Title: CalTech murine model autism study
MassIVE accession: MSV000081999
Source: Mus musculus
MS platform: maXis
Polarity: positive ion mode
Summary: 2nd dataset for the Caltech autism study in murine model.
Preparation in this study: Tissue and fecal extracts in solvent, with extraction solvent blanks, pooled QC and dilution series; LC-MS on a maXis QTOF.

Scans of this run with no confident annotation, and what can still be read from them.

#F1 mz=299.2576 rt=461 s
strong (>30%): 83.0848 [C6H11+] 95.0840 97.1005 [C7H13+] 107.0852 [C8H11+] 149.1342 245.2269 263.2352 [C18H31O+ (loss of 2 H2O)] 281.2458 [C18H33O2+ (loss of H2O)]
medium (5-30%): 81.0696 [C6H9+] 109.1009 [C8H13+] 111.0810 [C7H11O+] 111.1171 [C8H15+] 115.0760 121.1008 [C9H13+] 123.0788 123.1177 125.1308 133.1021 135.1161 [C10H15+] 137.1355 139.1456 161.1296 163.1455 167.1423 [C11H19O+] 179.1427 181.1577 [C12H21O+] 185.1545 189.1660 193.1600 197.1547 222.2285 246.2174 257.2245 264.2419 282.2457 283.2485
Annotation: Composition C18H35O3+; not identified further. Confidence 1.00.

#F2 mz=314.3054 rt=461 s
strong (>30%): 314.3047 [C19H40NO2+ precursor]
medium (5-30%): 268.2985 [C18H38N+ (loss of CH2O2)] 284.2943 [C18H38NO+ (loss of CH2O)] 296.2936 [C19H38NO+ (loss of H2O)]
weak (<5%): 75.0449 79.0515 81.0727 82.0616 86.0609 95.0858 [C7H11+] 97.1029 109.1063 114.9461 119.0872 131.0852 144.0380 147.0117 150.1330 162.1342 169.1245 172.1286 173.1329 177.0072 180.1869 199.1593 227.2611 244.0606 254.2844 263.2313 266.2872 278.2849 285.2995 296.2660 297.2927 299.2597 301.9327
Annotation: C19H40NO2+; most likely C19H39NO2 as [M+H]+. No structure assigned. This scan alone may not settle the call. Confidence 0.75.

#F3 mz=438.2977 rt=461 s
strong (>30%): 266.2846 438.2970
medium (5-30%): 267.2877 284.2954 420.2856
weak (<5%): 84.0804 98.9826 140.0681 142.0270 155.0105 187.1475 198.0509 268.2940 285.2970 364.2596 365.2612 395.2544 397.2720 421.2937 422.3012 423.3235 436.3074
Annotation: Composition C21H45NO6P+; not identified further.

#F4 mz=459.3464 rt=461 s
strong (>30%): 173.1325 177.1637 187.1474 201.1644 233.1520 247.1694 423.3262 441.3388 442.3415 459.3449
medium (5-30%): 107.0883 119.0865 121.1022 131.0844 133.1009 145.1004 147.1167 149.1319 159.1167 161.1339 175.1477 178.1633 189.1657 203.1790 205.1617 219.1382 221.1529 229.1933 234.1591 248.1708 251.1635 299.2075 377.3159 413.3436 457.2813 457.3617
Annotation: C29H47O4+; most likely C29H46O4 as [M+H]+. No structure assigned.

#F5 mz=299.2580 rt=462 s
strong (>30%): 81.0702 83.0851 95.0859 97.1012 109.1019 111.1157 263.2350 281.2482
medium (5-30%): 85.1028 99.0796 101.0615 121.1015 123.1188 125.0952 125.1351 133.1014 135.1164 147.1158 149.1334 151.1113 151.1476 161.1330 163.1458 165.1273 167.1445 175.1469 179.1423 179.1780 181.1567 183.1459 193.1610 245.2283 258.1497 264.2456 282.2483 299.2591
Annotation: Composition C18H35O3+; not identified further. This scan alone may not settle the call.

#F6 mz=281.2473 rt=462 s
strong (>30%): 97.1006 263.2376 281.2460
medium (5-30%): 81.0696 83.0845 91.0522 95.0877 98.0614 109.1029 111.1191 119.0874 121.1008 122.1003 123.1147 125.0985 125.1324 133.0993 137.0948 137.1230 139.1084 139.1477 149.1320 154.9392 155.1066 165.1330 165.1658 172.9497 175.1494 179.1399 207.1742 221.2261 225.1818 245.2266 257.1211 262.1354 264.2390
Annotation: Composition C18H33O2+; not identified further.

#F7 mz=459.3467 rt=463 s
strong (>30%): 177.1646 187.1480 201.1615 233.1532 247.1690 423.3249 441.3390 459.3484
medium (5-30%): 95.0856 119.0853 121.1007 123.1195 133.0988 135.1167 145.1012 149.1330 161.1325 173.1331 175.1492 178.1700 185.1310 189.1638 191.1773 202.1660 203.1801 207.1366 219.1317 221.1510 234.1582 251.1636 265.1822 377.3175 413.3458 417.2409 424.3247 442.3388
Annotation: Precursor loses 2 H2O to 423.3249. Small ions: 145.1012 C11H13+, 135.1167 C10H15+, 121.1007 C9H13+, 119.0853 C9H11+, 95.0856 C7H11+.

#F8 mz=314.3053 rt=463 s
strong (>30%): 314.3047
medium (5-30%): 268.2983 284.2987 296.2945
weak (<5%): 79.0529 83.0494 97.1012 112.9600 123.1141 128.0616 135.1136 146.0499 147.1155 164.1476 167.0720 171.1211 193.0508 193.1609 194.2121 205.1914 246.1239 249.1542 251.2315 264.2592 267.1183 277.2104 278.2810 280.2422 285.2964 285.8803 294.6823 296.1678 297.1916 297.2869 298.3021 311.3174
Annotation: C19H40NO2+; most likely C19H39NO2 as [M+H]+. No structure assigned.

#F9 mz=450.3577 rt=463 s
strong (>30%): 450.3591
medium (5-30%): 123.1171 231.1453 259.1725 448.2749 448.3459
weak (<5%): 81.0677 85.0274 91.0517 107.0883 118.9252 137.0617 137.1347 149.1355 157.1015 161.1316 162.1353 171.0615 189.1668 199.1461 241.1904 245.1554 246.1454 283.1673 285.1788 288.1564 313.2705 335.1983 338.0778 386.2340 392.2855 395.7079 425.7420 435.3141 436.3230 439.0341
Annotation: Small ions: 161.1316 C12H17+.

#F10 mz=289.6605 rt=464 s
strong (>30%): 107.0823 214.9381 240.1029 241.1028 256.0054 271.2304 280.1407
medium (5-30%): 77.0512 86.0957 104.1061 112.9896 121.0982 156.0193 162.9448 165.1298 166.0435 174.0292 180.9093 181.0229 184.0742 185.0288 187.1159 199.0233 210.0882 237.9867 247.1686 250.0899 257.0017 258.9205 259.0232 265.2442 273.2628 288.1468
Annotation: Small ions: 86.0957 C5H12N+.

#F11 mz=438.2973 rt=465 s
strong (>30%): 266.2834 [C18H36N+] 438.2973 [C21H45NO6P+ precursor]
medium (5-30%): 267.2890 284.2940 [C18H38NO+] 395.2546 [C19H40O6P+ (loss of C2H5N)] 436.3425
weak (<5%): 88.0398 [C3H6NO2+] 111.1161 [C8H15+] 124.0069 124.1209 137.0545 138.0631 140.0656 151.1137 155.0119 156.0116 166.9381 171.0390 179.8482 189.1646 190.1681 198.0918 211.1572 217.1839 238.1574 [C17H20N+] 240.0962 244.1806 249.2662 256.2186 272.2092 274.1048 293.1786 312.2027 334.3510 339.2881 [C21H39O3+ (loss of H6NO3P)] 420.2889
Annotation: A weak lead: LPE O-16:1, C21H44NO6P, [M+H]+. Confidence 0.58.

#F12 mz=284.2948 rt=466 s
strong (>30%): 284.2942 [C18H38NO+ precursor]
medium (5-30%): 266.2839 [C18H36N+ (loss of H2O)]
weak (<5%): 83.0855 [C6H11+] 95.0853 [C7H11+] 97.0995 100.0744 [C5H10NO+] 109.1053 111.1147 115.0733 141.0906 151.1079 155.1409 165.0877 169.1225 172.9552 175.1109 184.0759 184.1073 190.9669 213.9500 220.9570 228.9829 242.2401 242.2835 [C16H36N+ (loss of C2H2O)] 259.8383 265.2092 268.2986 269.9806 275.0820 280.1303 282.2079
Annotation: C18H38NO+; most likely C18H37NO as [M+H]+. No structure assigned. Confidence 0.90.

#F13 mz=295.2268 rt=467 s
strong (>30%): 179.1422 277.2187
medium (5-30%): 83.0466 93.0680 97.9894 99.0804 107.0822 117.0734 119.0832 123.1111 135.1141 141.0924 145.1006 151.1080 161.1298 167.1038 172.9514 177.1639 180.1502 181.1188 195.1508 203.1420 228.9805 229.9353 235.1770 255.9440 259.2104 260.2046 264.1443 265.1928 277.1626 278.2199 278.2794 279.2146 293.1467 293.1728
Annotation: Tentative composition C18H31O3+. Some main peaks are unassigned, so the spectrum may be mixed.

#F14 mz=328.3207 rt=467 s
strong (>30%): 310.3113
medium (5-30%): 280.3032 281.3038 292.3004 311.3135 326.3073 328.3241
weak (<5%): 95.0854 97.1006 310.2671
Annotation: Composition C20H42NO2+; not identified further. This scan alone may not settle the call.

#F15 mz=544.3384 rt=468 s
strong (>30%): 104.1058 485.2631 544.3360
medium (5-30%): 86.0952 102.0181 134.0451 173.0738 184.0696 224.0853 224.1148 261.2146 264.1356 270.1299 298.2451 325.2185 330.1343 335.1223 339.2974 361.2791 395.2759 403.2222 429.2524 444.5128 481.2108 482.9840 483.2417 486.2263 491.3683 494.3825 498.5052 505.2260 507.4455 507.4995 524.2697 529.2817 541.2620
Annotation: A weak lead: LPC 20:4, C28H50NO7P, [M+H]+.

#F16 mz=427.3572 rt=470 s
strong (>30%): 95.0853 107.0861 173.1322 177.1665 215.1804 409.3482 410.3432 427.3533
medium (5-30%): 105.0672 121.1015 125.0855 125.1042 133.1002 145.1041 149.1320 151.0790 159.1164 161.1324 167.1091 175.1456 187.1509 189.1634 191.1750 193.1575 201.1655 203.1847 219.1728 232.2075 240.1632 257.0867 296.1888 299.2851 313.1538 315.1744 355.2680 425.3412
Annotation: Tentative composition C29H47O2+.
